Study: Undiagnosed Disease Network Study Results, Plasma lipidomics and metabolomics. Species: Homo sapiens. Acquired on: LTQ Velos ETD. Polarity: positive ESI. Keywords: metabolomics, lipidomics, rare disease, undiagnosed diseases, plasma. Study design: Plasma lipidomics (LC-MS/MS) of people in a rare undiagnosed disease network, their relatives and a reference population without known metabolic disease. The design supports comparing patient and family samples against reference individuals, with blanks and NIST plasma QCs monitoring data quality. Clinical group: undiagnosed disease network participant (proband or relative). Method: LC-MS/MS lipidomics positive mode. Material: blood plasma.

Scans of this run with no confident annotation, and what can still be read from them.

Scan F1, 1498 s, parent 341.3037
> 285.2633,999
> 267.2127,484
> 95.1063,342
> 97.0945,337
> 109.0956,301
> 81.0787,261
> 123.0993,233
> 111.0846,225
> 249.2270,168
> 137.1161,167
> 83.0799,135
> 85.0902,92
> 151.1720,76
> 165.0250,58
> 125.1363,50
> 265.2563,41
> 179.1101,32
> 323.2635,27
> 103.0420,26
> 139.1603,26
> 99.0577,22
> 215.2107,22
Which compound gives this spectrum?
Best ion formula, uncertain: C21H41O3+. A better scan would help confirm this. Much of the strong signal is not assigned to this ion.

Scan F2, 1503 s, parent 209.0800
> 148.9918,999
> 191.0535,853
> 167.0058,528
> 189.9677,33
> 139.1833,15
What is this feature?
Best ion formula, uncertain: C11H13O4+. Much of the strong signal is not assigned to this ion.

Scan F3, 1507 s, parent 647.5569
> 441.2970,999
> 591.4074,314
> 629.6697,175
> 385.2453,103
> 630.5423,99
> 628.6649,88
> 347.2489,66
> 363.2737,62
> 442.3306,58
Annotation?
Best ion formula, uncertain: C39H76NaO5+. This ion alone may not settle the call.

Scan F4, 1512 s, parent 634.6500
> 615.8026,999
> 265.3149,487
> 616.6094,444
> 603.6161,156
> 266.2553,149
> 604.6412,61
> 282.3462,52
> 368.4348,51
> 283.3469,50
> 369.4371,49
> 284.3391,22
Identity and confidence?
Best ion formula, uncertain: C42H84NO2+. A better scan would help confirm this. Much of the strong signal is not assigned to this ion.

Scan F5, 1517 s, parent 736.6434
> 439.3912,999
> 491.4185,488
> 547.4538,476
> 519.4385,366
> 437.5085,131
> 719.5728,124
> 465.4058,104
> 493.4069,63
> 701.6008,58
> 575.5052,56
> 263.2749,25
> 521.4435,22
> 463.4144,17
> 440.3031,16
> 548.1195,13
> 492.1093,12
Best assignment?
Ion formula C45H86NO6+; adduct and structure open. Much of the strong signal is not assigned to this ion.

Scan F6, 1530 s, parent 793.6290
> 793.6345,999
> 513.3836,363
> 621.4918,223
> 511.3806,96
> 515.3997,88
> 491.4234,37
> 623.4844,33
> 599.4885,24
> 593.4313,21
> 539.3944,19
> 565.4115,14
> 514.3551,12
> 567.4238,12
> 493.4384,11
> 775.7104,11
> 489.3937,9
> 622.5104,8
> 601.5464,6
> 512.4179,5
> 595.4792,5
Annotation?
Ion formula C49H86NaO6+; adduct and structure open. A better scan would help confirm this.

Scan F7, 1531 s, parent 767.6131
> 511.4321,999 [C29H60NaO5+]
> 489.4340,821
> 595.5422,551
> 487.4233,417
> 597.5191,256 [C38H70NaO3+ (C9H14O3 lost)]
> 567.4783,254 [C38H63O3+]
> 539.4550,241
> 485.4121,175
> 623.5765,121 [C43H75O2+ (C4H9NaO4 lost)]
> 467.4756,97
> 749.6625,69
> 573.5889,65
> 513.4570,62
> 569.5377,49
> 465.4190,47
> 301.2169,44 [C20H29O2+]
> 750.7289,43
> 575.5846,34
> 545.6110,30
> 517.5112,28
> 748.7254,24
> 541.4636,24
What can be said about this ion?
Best ion formula, uncertain: C47H84NaO6+.

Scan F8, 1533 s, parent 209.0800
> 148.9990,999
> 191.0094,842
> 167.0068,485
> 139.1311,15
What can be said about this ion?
Best ion formula, uncertain: C11H13O4+. A better scan would help confirm this. Much of the strong signal is not assigned to this ion.

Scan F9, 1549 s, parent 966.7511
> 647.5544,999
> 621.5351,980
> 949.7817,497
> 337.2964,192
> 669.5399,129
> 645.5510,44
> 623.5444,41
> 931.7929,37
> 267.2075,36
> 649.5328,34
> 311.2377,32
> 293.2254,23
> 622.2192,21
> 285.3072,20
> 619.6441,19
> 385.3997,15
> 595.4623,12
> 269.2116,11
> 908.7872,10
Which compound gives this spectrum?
Best ion formula, uncertain: C63H100NO6+. A better scan would help confirm this.

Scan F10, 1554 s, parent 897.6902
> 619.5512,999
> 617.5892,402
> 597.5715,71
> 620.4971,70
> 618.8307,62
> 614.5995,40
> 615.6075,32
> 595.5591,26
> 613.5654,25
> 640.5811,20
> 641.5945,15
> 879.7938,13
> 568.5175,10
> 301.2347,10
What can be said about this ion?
Ion formula C57H94NaO6+; adduct and structure open. A better scan would help confirm this.

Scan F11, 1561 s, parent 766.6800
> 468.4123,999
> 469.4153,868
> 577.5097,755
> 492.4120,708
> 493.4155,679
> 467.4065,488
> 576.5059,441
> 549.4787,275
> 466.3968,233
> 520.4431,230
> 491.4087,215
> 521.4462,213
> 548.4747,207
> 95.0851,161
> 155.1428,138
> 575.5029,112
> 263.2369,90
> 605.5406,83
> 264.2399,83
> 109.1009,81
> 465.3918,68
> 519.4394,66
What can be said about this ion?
Best ion formula, uncertain: C47H90NO6+. The selected precursor is its M+2 isotope peak.

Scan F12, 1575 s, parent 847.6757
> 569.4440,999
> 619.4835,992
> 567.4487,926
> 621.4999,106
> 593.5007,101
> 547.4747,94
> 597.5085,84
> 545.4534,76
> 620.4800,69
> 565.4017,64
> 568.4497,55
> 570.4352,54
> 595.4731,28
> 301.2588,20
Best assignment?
Ion formula C53H92NaO6+; adduct and structure open. A better scan would help confirm this.

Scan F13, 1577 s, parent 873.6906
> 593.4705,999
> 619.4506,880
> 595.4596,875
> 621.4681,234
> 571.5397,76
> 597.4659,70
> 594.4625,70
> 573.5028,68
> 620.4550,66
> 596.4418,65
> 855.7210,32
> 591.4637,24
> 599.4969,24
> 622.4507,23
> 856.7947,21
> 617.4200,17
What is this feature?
Best ion formula, uncertain: C55H94NaO6+. A better scan would help confirm this.

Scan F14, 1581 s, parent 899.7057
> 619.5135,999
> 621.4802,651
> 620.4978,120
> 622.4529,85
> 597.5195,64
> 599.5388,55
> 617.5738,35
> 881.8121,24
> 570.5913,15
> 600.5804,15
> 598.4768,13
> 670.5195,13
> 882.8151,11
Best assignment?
Best ion formula, uncertain: C57H96NaO6+. This ion alone may not settle the call.

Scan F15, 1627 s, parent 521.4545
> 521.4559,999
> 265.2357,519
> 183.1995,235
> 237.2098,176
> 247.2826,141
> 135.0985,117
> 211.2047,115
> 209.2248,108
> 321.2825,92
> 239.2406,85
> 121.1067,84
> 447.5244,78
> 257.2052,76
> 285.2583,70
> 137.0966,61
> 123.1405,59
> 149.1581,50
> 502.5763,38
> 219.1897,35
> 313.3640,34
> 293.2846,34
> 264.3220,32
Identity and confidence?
Ion formula C33H61O4+; adduct and structure open. A better scan would help confirm this.

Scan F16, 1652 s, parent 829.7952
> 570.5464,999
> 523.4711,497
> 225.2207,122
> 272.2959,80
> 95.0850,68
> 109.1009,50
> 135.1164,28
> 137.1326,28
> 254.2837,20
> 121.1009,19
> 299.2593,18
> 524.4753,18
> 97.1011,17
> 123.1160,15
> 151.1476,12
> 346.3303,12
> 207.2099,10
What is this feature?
Fragments with one fitting formula: 109.1009 C8H13+, 95.0850 C7H11+.

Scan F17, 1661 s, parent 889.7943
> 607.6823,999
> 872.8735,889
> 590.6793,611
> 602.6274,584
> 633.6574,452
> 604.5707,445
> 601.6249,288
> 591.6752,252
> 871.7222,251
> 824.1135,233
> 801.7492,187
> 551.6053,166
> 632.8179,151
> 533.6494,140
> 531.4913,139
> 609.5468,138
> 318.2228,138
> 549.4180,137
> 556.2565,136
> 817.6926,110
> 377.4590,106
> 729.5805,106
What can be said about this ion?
Best ion formula, uncertain: C55H105N2O6+. This ion alone may not settle the call.

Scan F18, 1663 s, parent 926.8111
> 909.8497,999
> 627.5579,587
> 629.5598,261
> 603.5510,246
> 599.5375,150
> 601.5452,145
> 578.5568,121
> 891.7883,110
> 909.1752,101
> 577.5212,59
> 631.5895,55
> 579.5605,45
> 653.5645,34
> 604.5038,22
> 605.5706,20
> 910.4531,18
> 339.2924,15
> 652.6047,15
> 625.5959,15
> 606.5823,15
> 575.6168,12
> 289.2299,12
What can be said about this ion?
Best ion formula, uncertain: C59H108NO6+. A better scan would help confirm this.

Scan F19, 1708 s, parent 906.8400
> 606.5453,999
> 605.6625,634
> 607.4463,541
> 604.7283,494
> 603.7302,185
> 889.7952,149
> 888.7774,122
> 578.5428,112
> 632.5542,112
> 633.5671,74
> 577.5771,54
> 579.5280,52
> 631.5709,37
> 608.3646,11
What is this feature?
Best ion formula, uncertain: C57H110NO6+. The selected precursor is its M+2 isotope peak.

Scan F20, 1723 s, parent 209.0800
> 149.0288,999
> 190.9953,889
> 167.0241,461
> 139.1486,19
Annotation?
Best ion formula, uncertain: C11H13O4+. Much of the strong signal is not assigned to this ion.

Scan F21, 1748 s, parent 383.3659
> 383.3656,999 [C28H47+ (precursor)]
> 161.1322,116 [C12H17+]
> 147.1166,101 [C11H15+]
> 135.1167,86 [C10H15+]
> 175.1477,67 [C13H19+]
> 149.1322,62 [C11H17+]
> 301.2885,59 [C22H37+ (C6H10 lost)]
> 257.2260,55 [C19H29+ (C9H18 lost)]
> 109.1009,53 [C8H13+]
> 189.1636,52 [C14H21+ (C14H26 lost)]
> 243.2102,49 [C18H27+ (C10H20 lost)]
> 203.1791,48 [C15H23+ (C13H24 lost)]
> 215.1790,45 [C16H23+ (C12H24 lost)]
> 163.1478,44 [C12H19+]
> 95.0851,42 [C7H11+]
> 273.2573,37 [C20H33+ (C8H14 lost)]
> 287.2727,34 [C21H35+ (C7H12 lost)]
> 229.1947,33 [C17H25+ (C11H22 lost)]
> 123.1166,31 [C9H15+]
> 247.2416,30 [C18H31+ (C10H16 lost)]
> 217.1948,29 [C16H25+ (C12H22 lost)]
> 121.1009,27 [C9H13+]
Best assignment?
Ion formula C28H47+; adduct and structure open. Likely class: Steroids and steroid derivatives. Confidence 1.00.
Candidates, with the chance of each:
  Campesterol, CC(C)C(C)CCC(C)C1CCC2C3CC=C4CC(O)CCC4(C)C3CCC12C as [M+H-H2O]+ 30%
  6alpha-hydroxycampestanol, CC(C)C(C)CCC(C)C1CCC2C3CC(O)C4CC(O)CCC4(C)C3CCC12C as [M+H-2H2O]+ 4%
  other 66%

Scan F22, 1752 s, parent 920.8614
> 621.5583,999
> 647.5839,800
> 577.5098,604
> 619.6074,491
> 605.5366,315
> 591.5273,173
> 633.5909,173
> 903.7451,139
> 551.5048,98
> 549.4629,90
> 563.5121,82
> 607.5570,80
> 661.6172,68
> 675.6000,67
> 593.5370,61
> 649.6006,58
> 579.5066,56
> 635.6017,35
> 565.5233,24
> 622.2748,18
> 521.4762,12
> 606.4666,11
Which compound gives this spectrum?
Ion formula C58H114NO6+; adduct and structure open.
